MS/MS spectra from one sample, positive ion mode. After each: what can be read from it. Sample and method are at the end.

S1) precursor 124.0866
(42.0332, 999) [C2H4N+]
(43.0282, 238)
(93.0702, 157)
(93.0883, 24)
Which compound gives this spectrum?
C6H10N3+; most likely C6H9N3 as [M+H]+. No structure assigned. It comes off at 1114 s.
Candidates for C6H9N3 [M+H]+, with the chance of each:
- 0.33 benzene-1,3,5-triamine, Nc1cc(N)cc(N)c1
- 0.07 benzene-1,2,4-triamine, Nc1ccc(N)c(N)c1
- 0.05 3,3'-Iminobispropanenitrile, N#CCCNCCC#N
- 0.05 2-amino-4,6-dimethylpyrimidine, Cc1cc(C)nc(N)n1
- 0.50 something else

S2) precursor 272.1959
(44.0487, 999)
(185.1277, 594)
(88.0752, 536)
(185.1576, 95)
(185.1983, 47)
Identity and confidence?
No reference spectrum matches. Formula candidates: C13H26N3O3+ (score 0.59, explains 83%). The first would be C13H25N3O3 as [M+H]+. Assuming C13H26N3O3+: peaks explained: 185.1277 C9H17N2O2+, 88.0752 C4H10NO+, 44.0487 C2H6N+. It comes off at 1125 s.

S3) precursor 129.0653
(42.0332, 999) [C2H4N+]
(43.0164, 535)
(59.0596, 248) [C2H7N2+]
(42.0628, 84)
What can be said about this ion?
Tentative composition C5H9N2O2+. It comes off at 1127 s.
Candidates, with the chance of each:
- 0.09 CC(=O)NCC(N)C(=O)O as [M+H-H2O]+
- 0.04 N-(2-oxoazetidin-3-yl)acetamide, CC(=O)NC1CNC1=O as [M+H]+
- 0.87 something else

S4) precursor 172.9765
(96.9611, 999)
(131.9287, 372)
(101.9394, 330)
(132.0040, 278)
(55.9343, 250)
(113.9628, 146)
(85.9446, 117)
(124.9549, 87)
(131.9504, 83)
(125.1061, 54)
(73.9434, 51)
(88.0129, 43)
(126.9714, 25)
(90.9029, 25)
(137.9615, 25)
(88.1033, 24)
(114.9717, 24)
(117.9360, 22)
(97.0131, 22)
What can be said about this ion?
Likely inorganic or metal-containing ion. It comes off at 1135 s.

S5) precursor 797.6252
(797.6256, 999) [precursor]
(195.0998, 208) [C9H16NaO3+]
(603.5361, 196) [C39H71O4+]
(43.0535, 123) [C3H7+]
(625.5228, 99)
(95.0850, 85) [C7H11+]
(515.3677, 63) [C30H52NaO5+]
(71.0844, 61)
(626.5243, 61)
(304.9727, 55)
(553.9386, 43)
(517.4136, 30)
(495.2523, 27)
(513.3480, 14)
(517.3880, 13)
(493.3853, 12)
(603.5888, 9)
(793.0250, 9)
(625.5906, 6)
(95.1146, 6)
What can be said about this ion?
Tentative composition C48H86NaO7+. It comes off at 1110 s.

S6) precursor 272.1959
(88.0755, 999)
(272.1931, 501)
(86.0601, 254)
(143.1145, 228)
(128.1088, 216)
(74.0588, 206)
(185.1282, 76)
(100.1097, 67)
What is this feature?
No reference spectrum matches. Formula candidates: C13H26N3O3+ (score 0.17, explains 50%). Small ions: 88.0755 C4H10NO+, 86.0601 C4H8NO+. It comes off at 1124 s.

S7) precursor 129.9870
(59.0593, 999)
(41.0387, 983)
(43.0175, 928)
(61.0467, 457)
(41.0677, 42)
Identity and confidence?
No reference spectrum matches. No confident formula. It comes off at 1118 s.

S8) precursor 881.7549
(881.7539, 999) [precursor]
(625.5112, 191)
(577.5134, 178)
(603.5349, 130) [C39H71O4+]
(67.0546, 127) [C5H7+]
(599.4991, 116) [C39H67O4+]
(137.1302, 102)
(81.0697, 99) [C6H9+]
(69.0693, 79) [C5H9+]
(600.5050, 67)
(579.5363, 62) [C37H71O4+]
(626.5229, 44) [C41H70O4+•]
(575.5022, 41) [C37H67O4+]
(577.6179, 37)
(621.5953, 28) [C44H77O+]
(877.1760, 26)
(876.9124, 20)
(597.4768, 17)
(279.2259, 16)
(577.5743, 7)
Best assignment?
Tentative composition C57H101O6+. It comes off at 1109 s.

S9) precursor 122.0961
(120.0810, 999)
(77.0385, 793) [C6H5+]
(78.0358, 699)
(92.0473, 682)
(79.0538, 665) [C6H7+]
(107.0721, 665) [C7H9N+•]
(106.0646, 634) [C7H8N+]
(51.0228, 188) [C4H3+]
(80.0488, 173) [C5H6N+]
(78.0825, 29)
(107.1398, 26)
(107.1255, 26)
What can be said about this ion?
C8H12N+; most likely C8H11N as [M+H]+. No structure assigned. Class: Pyridines and derivatives. It comes off at 1120 s.
Candidates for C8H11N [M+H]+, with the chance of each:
- 0.22 2,4,6-Trimethylpyridine, Cc1cc(C)nc(C)c1
- 0.06 2,3,6-trimethylpyridine, Cc1ccc(C)c(C)n1
- 0.05 2,3,5-Trimethylpyridine, Cc1cnc(C)c(C)c1
- 0.04 2,4,5-trimethylpyridine, Cc1cc(C)c(C)cn1
- 0.63 something else

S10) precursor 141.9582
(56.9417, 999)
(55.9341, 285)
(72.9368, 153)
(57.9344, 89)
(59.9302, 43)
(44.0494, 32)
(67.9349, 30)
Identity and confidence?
Likely inorganic or metal-containing ion. It comes off at 1134 s.

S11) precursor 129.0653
(42.0330, 999) [C2H4N+]
(43.0167, 368)
(41.0383, 108) [C3H5+]
(43.0686, 32)
(42.0628, 20)
Identity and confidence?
Tentative composition C5H9N2O2+. It comes off at 1119 s.
Candidates, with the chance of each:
- 0.09 CC(=O)NCC(N)C(=O)O as [M+H-H2O]+
- 0.04 N-(2-oxoazetidin-3-yl)acetamide, CC(=O)NC1CNC1=O as [M+H]+
- 0.87 something else

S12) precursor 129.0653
(42.0330, 999) [C2H4N+]
(59.0601, 307) [C2H7N2+]
(43.0168, 201) [C2H3O+]
(42.0646, 23)
Identity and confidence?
Tentative composition C5H9N2O2+. It comes off at 1123 s.
Candidates, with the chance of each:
- 0.09 CC(=O)NCC(N)C(=O)O as [M+H-H2O]+
- 0.04 N-(2-oxoazetidin-3-yl)acetamide, CC(=O)NC1CNC1=O as [M+H]+
- 0.87 something else

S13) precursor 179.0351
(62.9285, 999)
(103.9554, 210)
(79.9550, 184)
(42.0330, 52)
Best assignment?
Likely inorganic or metal-containing ion. It comes off at 1132 s.

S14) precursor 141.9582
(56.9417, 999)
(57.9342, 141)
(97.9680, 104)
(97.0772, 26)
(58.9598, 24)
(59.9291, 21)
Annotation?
Likely inorganic or metal-containing ion. It comes off at 1134 s.

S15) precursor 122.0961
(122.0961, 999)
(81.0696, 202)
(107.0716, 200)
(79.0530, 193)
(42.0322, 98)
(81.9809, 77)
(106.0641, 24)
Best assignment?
Ion formula C8H12N+; adduct and structure open. A better scan would help confirm this. It comes off at 1127 s.

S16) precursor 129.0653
(42.0332, 999) [C2H4N+]
(60.0435, 539) [C2H6NO+]
(59.0598, 377) [C2H7N2+]
(43.0162, 226)
(43.0405, 185)
(42.0627, 27)
What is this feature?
Tentative composition C5H9N2O2+. It comes off at 1115 s.
Candidates, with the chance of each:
- 0.09 CC(=O)NCC(N)C(=O)O as [M+H-H2O]+
- 0.04 N-(2-oxoazetidin-3-yl)acetamide, CC(=O)NC1CNC1=O as [M+H]+
- 0.87 something else

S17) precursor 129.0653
(42.0335, 999) [C2H4N+]
(43.0165, 714)
(59.0600, 318) [C2H7N2+]
(43.0404, 216)
Which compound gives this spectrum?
Tentative composition C5H9N2O2+. It comes off at 1115 s.
Candidates, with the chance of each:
- 0.09 CC(=O)NCC(N)C(=O)O as [M+H-H2O]+
- 0.04 N-(2-oxoazetidin-3-yl)acetamide, CC(=O)NC1CNC1=O as [M+H]+
- 0.87 something else

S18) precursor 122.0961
(122.0957, 999) [precursor]
(53.0369, 215)
(79.0533, 101) [C6H7+]
(81.0695, 97) [C6H9+]
(106.0640, 84) [C7H8N+]
(107.0701, 52)
(94.0650, 32) [C6H8N+]
(55.0531, 30)
(65.0376, 16) [C5H5+]
(77.0354, 16)
(107.1430, 10)
(53.0736, 5)
Best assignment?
Ion formula C8H12N+; adduct and structure open. Class: Pyridines and derivatives. It comes off at 1115 s.

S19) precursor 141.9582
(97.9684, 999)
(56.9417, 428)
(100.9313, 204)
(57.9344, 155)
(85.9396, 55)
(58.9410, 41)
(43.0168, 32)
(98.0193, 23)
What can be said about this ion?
Likely inorganic or metal-containing ion. It comes off at 1133 s.

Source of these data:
Sample origin: Aspergillus section Flavi
MS platform: Agilent Quadrupole Time-of-Flight LC/MS
This injection: extract: isopropanol:ethyl acetate (1:3) with 1% formic acid; time: 7 days; medium: Czapek yeast agar (CYA); material: agar culture plugs
Study: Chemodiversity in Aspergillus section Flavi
